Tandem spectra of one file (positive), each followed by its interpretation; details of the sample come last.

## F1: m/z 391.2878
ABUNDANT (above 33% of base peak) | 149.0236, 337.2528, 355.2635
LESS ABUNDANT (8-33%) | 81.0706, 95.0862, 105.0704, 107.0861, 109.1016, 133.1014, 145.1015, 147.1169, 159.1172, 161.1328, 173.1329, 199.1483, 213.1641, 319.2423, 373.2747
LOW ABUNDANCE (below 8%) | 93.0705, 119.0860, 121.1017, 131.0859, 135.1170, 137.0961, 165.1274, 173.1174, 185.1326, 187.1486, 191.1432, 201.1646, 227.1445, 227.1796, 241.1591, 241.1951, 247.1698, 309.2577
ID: Low-mass fragments fit 173.1329 C13H17+, 161.1328 C12H17+, 159.1172 C12H15+, 147.1169 C11H15+, 145.1015 C11H13+, 135.1170 C10H15+, 133.1014 C10H13+, 131.0859 C10H11+, 121.1017 C9H13+, 119.0860 C9H11+, 109.1016 C8H13+, 107.0861 C8H11+, 105.0704 C8H9+, 95.0862 C7H11+, 93.0705 C7H9+, 81.0706 C6H9+. Retention 8.0 min.

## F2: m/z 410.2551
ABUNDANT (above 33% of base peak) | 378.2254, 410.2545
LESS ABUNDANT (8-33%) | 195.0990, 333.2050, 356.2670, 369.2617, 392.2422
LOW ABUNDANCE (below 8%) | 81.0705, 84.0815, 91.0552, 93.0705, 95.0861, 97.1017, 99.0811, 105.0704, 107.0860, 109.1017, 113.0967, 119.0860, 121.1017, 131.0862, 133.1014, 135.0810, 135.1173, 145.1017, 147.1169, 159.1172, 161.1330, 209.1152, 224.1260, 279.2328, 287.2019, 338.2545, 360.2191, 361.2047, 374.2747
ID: Low-mass fragments fit 95.0861 C7H11+, 84.0815 C5H10N+, 81.0705 C6H9+. Retention 7.7 min.

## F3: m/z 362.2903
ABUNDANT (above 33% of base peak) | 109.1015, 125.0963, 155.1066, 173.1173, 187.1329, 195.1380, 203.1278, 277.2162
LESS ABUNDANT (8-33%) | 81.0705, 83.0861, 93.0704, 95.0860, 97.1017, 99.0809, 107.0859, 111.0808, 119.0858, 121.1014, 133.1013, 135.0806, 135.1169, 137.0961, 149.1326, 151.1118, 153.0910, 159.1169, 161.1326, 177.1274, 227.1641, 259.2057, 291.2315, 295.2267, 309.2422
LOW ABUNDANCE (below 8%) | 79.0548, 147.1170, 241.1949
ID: Ion C19H40NO5+, likely [M+NH4]+ of C19H36O5; structure open. Class: Fatty Acyls. Retention 7.5 min.
Fragment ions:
- 79.0548 C6H7+
- 81.0705 C6H9+
- 83.0861 C6H11+
- 93.0704 C7H9+
- 95.0860 C7H11+
- 97.1017 C7H13+
- 99.0809 C6H11O+
- 107.0859 C8H11+
- 109.1015 C8H13+
- 111.0808 C7H11O+
- 119.0858 C9H11+
- 121.1014 C9H13+
- 125.0963 C8H13O+
- 133.1013 C10H13+
- 135.0806 C9H11O+
- 135.1169 C10H15+
- 137.0961 C9H13O+
- 147.1170 C11H15+
- 149.1326 C11H17+
- 151.1118 C10H15O+
- 153.0910 C9H13O2+
- 155.1066 C9H15O2+
- 159.1169 C12H15+
- 161.1326 C12H17+
- 173.1173 C9H17O3+
- 177.1274 C12H17O+
- 187.1329 C10H19O3+
- 195.1380 C12H19O2+
- 203.1278 C10H19O4+
- 259.2057 C18H27O+
- 277.2162 C18H29O2+
- 291.2315 C19H31O2+
- 295.2267 C18H31O3+
- 309.2422 C19H33O3+

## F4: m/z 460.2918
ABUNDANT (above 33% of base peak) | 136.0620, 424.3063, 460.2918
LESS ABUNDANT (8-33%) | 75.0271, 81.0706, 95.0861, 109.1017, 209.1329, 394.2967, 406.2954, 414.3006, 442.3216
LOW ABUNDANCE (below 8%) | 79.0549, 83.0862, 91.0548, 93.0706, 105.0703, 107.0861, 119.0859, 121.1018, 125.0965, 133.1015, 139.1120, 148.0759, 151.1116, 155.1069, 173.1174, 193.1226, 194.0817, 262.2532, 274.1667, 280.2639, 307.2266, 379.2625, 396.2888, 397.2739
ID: Low-mass fragments fit 139.1120 C9H15O+, 136.0620 C5H6N5+, 133.1015 C10H13+, 125.0965 C8H13O+, 121.1018 C9H13+, 119.0859 C9H11+, 109.1017 C8H13+, 107.0861 C8H11+, 95.0861 C7H11+, 93.0706 C7H9+, 91.0548 C7H7+, 81.0706 C6H9+. Retention 7.9 min.

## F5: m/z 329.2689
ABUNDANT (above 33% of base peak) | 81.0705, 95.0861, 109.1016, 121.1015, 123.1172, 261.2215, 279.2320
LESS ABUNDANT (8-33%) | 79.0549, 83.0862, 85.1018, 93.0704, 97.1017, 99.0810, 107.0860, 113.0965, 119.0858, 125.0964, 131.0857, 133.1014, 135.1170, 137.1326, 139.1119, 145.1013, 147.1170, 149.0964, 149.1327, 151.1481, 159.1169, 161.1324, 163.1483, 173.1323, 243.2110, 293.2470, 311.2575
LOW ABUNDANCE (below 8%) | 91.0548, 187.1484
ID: Tentatively the lipid FA 18:1;O2 methyl ester (C19H36O4, [M+H]+). Retention 8.0 min.
Fragment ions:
- 79.0549 C6H7+
- 81.0705 C6H9+
- 83.0862 C6H11+
- 85.1018 C6H13+
- 91.0548 C7H7+
- 93.0704 C7H9+
- 95.0861 C7H11+
- 97.1017 C7H13+
- 99.0810 C6H11O+
- 107.0860 C8H11+
- 109.1016 C8H13+
- 113.0965 C7H13O+
- 119.0858 C9H11+
- 121.1015 C9H13+
- 123.1172 C9H15+
- 125.0964 C8H13O+
- 131.0857 C10H11+
- 133.1014 C10H13+
- 135.1170 C10H15+
- 137.1326 C10H17+
- 139.1119 C9H15O+
- 145.1013 C11H13+
- 147.1170 C11H15+
- 149.0964 C10H13O+
- 149.1327 C11H17+
- 151.1481 C11H19+
- 159.1169 C12H15+
- 161.1324 C12H17+
- 163.1483 C12H19+
- 173.1323 C13H17+
- 243.2110 C18H27+
- 261.2215 C18H29O+
- 279.2320 C18H31O2+
- 293.2470 C19H33O2+
- 311.2575 C19H35O3+

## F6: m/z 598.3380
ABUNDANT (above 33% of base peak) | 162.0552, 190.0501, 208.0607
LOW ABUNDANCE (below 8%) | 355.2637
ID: Ranked ion formulas (unconfirmed): C34H48NO8+ 0.77. If C34H48NO8+: fragment formulas: 208.0607 C10H10NO4+, 190.0501 C10H8NO3+, 162.0552 C9H8NO2+. Retention 8.0 min.

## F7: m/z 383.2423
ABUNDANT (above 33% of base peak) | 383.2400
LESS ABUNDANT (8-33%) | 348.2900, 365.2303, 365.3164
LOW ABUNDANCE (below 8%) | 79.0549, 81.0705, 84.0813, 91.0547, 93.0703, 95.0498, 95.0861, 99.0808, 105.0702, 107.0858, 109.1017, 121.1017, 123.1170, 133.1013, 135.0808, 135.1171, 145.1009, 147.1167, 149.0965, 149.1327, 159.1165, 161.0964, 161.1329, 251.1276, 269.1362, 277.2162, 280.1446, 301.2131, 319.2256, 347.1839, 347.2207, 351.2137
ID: Ion C19H36NaO6+, likely [M+Na]+ of C19H36O6; structure open. A better scan would help confirm this. Retention 7.6 min.
Fragment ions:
- 79.0549 C6H7+
- 81.0705 C6H9+
- 91.0547 C7H7+
- 93.0703 C7H9+
- 95.0498 C6H7O+
- 95.0861 C7H11+
- 99.0808 C6H11O+
- 105.0702 C8H9+
- 107.0858 C8H11+
- 109.1017 C8H13+
- 121.1017 C9H13+
- 123.1170 C9H15+
- 133.1013 C10H13+
- 135.0808 C9H11O+
- 135.1171 C10H15+
- 145.1009 C11H13+
- 147.1167 C11H15+
- 149.0965 C10H13O+
- 149.1327 C11H17+
- 159.1165 C12H15+
- 161.0964 C11H13O+
- 161.1329 C12H17+
- 269.1362 C12H22NaO5+
- 277.2162 C18H29O2+
- 319.2256 C18H32NaO3+
- 351.2137 C18H32NaO5+
- 365.2303 C19H34NaO5+
- 383.2400 C19H36NaO6+ (precursor)

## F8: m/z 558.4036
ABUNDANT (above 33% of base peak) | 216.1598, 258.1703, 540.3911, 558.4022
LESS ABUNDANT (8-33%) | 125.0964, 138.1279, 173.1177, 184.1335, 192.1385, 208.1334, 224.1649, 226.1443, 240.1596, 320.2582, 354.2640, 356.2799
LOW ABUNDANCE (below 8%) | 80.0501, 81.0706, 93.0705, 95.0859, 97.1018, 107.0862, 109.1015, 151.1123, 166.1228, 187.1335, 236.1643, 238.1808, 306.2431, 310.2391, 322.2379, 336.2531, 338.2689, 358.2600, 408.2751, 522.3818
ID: Mass differences fit 2 H2O to 522.3818. Low-mass fragments fit 173.1177 C9H17O3+, 151.1123 C10H15O+, 138.1279 C9H16N+, 125.0964 C8H13O+, 109.1015 C8H13+, 107.0862 C8H11+, 97.1018 C7H13+, 95.0859 C7H11+, 93.0705 C7H9+, 81.0706 C6H9+, 80.0501 C5H6N+. Retention 8.0 min.

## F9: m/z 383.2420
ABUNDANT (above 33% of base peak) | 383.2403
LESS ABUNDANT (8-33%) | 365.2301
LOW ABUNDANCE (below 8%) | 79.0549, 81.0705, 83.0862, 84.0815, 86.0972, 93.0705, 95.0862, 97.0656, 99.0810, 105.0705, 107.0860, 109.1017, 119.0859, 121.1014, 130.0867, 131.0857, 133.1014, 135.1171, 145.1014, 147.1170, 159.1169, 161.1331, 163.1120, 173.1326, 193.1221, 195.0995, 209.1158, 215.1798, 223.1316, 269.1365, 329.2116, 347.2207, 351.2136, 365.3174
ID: Mass differences fit 2 H2O to 347.2207. Low-mass fragments fit 173.1326 C13H17+, 161.1331 C12H17+, 159.1169 C12H15+, 147.1170 C11H15+, 145.1014 C11H13+, 135.1171 C10H15+, 133.1014 C10H13+, 131.0857 C10H11+, 130.0867 C6H12NO2+, 121.1014 C9H13+, 119.0859 C9H11+, 109.1017 C8H13+, 107.0860 C8H11+, 105.0705 C8H9+, 99.0810 C6H11O+, 97.0656 C6H9O+, 95.0862 C7H11+, 93.0705 C7H9+, 86.0972 C5H12N+, 84.0815 C5H10N+, 83.0862 C6H11+, 81.0705 C6H9+, 79.0549 C6H7+. Retention 7.7 min.

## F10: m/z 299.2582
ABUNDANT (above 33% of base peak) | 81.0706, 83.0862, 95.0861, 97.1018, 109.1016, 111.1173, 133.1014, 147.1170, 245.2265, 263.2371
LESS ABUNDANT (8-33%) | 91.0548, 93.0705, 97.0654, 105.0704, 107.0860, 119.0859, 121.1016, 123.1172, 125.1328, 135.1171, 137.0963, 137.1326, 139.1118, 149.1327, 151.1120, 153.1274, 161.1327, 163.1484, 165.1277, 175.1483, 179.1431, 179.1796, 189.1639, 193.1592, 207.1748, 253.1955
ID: Ion C18H35O3+, likely [M+H]+ of C18H34O3; structure open. Retention 8.0 min.
Fragment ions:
- 81.0706 C6H9+
- 83.0862 C6H11+
- 91.0548 C7H7+
- 93.0705 C7H9+
- 95.0861 C7H11+
- 97.0654 C6H9O+
- 97.1018 C7H13+
- 105.0704 C8H9+
- 107.0860 C8H11+
- 109.1016 C8H13+
- 111.1173 C8H15+
- 119.0859 C9H11+
- 121.1016 C9H13+
- 123.1172 C9H15+
- 125.1328 C9H17+
- 133.1014 C10H13+
- 135.1171 C10H15+
- 137.0963 C9H13O+
- 137.1326 C10H17+
- 139.1118 C9H15O+
- 147.1170 C11H15+
- 149.1327 C11H17+
- 151.1120 C10H15O+
- 153.1274 C10H17O+
- 161.1327 C12H17+
- 163.1484 C12H19+
- 179.1796 C13H23+
- 245.2265 C18H29+
- 263.2371 C18H31O+
Possible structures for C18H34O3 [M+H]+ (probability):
- FA 18:1+1O, CCCCCCCCC1OC1CCCCCCCC(=O)O 0.15
- 10-Oxooctadecanoic acid, CCCCCCCCC(=O)CCCCCCCCC(=O)O 0.05
- 12-Oxooctadecanoic acid, CCCCCCC(=O)CCCCCCCCCCC(=O)O 0.04
- other 0.76

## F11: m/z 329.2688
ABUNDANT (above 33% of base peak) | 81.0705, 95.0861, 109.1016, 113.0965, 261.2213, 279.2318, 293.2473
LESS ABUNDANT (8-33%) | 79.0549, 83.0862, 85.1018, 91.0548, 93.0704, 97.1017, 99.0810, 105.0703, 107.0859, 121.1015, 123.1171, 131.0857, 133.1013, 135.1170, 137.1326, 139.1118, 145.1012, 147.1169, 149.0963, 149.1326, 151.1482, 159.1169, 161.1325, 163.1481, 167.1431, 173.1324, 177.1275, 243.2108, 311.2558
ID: Tentatively the lipid FA 18:1;O2 methyl ester (C19H36O4, [M+H]+). Retention 7.9 min.
Fragment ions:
- 79.0549 C6H7+
- 81.0705 C6H9+
- 83.0862 C6H11+
- 85.1018 C6H13+
- 91.0548 C7H7+
- 93.0704 C7H9+
- 95.0861 C7H11+
- 97.1017 C7H13+
- 99.0810 C6H11O+
- 105.0703 C8H9+
- 107.0859 C8H11+
- 109.1016 C8H13+
- 113.0965 C7H13O+
- 121.1015 C9H13+
- 123.1171 C9H15+
- 131.0857 C10H11+
- 133.1013 C10H13+
- 135.1170 C10H15+
- 137.1326 C10H17+
- 139.1118 C9H15O+
- 145.1012 C11H13+
- 147.1169 C11H15+
- 149.0963 C10H13O+
- 149.1326 C11H17+
- 151.1482 C11H19+
- 159.1169 C12H15+
- 161.1325 C12H17+
- 163.1481 C12H19+
- 167.1431 C11H19O+
- 173.1324 C13H17+
- 177.1275 C12H17O+
- 243.2108 C18H27+
- 261.2213 C18H29O+
- 279.2318 C18H31O2+
- 293.2473 C19H33O2+

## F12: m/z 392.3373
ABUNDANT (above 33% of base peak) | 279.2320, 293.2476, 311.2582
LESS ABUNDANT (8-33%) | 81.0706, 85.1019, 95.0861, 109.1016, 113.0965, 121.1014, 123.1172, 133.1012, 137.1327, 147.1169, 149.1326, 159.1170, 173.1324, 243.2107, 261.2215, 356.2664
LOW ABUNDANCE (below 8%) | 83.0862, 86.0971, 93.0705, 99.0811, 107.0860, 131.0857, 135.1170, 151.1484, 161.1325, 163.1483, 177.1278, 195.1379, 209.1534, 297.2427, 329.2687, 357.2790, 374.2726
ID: Ion C21H46NO5+, likely [M+NH4]+ of C21H42O5; structure open. A better scan would help confirm this. Retention 7.9 min.
Fragment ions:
- 81.0706 C6H9+
- 83.0862 C6H11+
- 85.1019 C6H13+
- 93.0705 C7H9+
- 95.0861 C7H11+
- 99.0811 C6H11O+
- 107.0860 C8H11+
- 109.1016 C8H13+
- 113.0965 C7H13O+
- 121.1014 C9H13+
- 123.1172 C9H15+
- 131.0857 C10H11+
- 133.1012 C10H13+
- 135.1170 C10H15+
- 137.1327 C10H17+
- 147.1169 C11H15+
- 149.1326 C11H17+
- 151.1484 C11H19+
- 159.1170 C12H15+
- 161.1325 C12H17+
- 163.1483 C12H19+
- 173.1324 C13H17+
- 177.1278 C12H17O+
- 195.1379 C12H19O2+
- 209.1534 C13H21O2+
- 261.2215 C18H29O+
- 279.2320 C18H31O2+
- 293.2476 C19H33O2+
- 297.2427 C18H33O3+
- 311.2582 C19H35O3+
- 329.2687 C19H37O4+
Possible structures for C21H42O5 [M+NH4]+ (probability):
- 10,13,15-trimethoxyoctadecanoic acid, CCCC(CC(CCC(CCCCCCCCC(=O)O)OC)OC)OC 0.04
- 9,12,15-trimethoxyoctadecanoic acid, CCCC(CCC(CCC(CCCCCCCC(=O)O)OC)OC)OC 0.03
- 6,9,12-trimethoxyoctadecanoic acid, CCCCCCC(CCC(CCC(CCCCC(=O)O)OC)OC)OC 0.03
- 9,13,15-trimethoxyoctadecanoic acid, CCCC(CC(CCCC(CCCCCCCC(=O)O)OC)OC)OC 0.03
- other 0.87

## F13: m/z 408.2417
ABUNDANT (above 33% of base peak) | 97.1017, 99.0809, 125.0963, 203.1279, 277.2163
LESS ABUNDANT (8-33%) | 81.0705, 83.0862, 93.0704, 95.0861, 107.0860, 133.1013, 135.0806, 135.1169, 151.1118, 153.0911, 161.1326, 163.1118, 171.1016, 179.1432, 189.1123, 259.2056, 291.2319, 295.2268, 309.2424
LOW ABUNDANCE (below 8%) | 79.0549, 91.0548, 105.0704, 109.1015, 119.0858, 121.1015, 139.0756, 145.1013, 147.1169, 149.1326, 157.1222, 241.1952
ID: Ion C19H38NO6S+, likely [M+NH4]+ of C19H34O6S; structure open. A better scan would help confirm this. Retention 7.5 min.
Fragment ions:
- 79.0549 C6H7+
- 81.0705 C6H9+
- 83.0862 C6H11+
- 91.0548 C7H7+
- 93.0704 C7H9+
- 95.0861 C7H11+
- 97.1017 C7H13+
- 99.0809 C6H11O+
- 105.0704 C8H9+
- 107.0860 C8H11+
- 109.1015 C8H13+
- 119.0858 C9H11+
- 121.1015 C9H13+
- 125.0963 C8H13O+
- 133.1013 C10H13+
- 135.0806 C9H11O+
- 135.1169 C10H15+
- 139.0756 C8H11O2+
- 145.1013 C11H13+
- 147.1169 C11H15+
- 149.1326 C11H17+
- 151.1118 C10H15O+
- 153.0911 C9H13O2+
- 157.1222 C9H17O2+
- 161.1326 C12H17+
- 163.1118 C11H15O+
- 171.1016 C9H15O3+
- 179.1432 C12H19O+
- 189.1123 C9H17O4+
- 203.1279 C10H19O4+
- 241.1952 C18H25+
- 259.2056 C18H27O+
- 277.2163 C18H29O2+
- 295.2268 C18H31O3+
- 309.2424 C19H33O3+

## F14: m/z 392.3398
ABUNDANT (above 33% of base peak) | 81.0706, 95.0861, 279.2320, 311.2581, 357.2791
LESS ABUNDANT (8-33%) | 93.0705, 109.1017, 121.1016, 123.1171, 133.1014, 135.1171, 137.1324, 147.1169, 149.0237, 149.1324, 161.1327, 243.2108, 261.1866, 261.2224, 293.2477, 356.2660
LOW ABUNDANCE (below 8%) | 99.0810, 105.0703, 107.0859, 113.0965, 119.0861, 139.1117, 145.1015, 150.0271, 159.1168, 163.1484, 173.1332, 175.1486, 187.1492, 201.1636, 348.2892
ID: Low-mass fragments fit 173.1332 C13H17+, 163.1484 C12H19+, 161.1327 C12H17+, 159.1168 C12H15+, 149.1324 C11H17+, 147.1169 C11H15+, 145.1015 C11H13+, 137.1324 C10H17+, 135.1171 C10H15+, 133.1014 C10H13+, 123.1171 C9H15+, 121.1016 C9H13+, 119.0861 C9H11+, 113.0965 C7H13O+, 109.1017 C8H13+, 107.0859 C8H11+, 105.0703 C8H9+, 99.0810 C6H11O+, 95.0861 C7H11+, 93.0705 C7H9+, 81.0706 C6H9+. Retention 7.9 min.

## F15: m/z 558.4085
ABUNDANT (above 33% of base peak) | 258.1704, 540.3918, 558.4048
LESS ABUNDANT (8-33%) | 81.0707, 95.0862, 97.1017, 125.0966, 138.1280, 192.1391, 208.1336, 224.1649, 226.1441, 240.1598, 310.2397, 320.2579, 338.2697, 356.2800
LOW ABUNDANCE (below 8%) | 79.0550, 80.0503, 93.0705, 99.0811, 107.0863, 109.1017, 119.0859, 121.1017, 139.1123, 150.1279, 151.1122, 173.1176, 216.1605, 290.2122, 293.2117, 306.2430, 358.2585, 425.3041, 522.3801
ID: Low-mass fragments fit 173.1176 C9H17O3+, 151.1122 C10H15O+, 150.1279 C10H16N+, 139.1123 C9H15O+, 138.1280 C9H16N+, 125.0966 C8H13O+, 121.1017 C9H13+, 119.0859 C9H11+, 109.1017 C8H13+, 107.0863 C8H11+, 99.0811 C6H11O+, 97.1017 C7H13+, 95.0862 C7H11+, 93.0705 C7H9+, 81.0707 C6H9+, 80.0503 C5H6N+, 79.0550 C6H7+. Retention 8.0 min.

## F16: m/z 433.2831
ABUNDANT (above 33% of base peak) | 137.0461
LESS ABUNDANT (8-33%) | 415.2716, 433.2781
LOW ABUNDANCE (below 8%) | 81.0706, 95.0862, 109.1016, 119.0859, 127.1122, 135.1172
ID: Ion formula probably C23H37N4O4+. Retention 7.9 min.
Fragment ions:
- 137.0461 C5H5N4O+
- 415.2716 C23H35N4O3+
- 433.2781 C23H37N4O4+ (precursor)

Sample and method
Source: Mus musculus
MS platform: Q Exactive
Study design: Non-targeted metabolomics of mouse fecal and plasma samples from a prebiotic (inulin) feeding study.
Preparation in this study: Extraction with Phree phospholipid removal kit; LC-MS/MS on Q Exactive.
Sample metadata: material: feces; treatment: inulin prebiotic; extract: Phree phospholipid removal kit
Project: Plasma and Fecal Samples
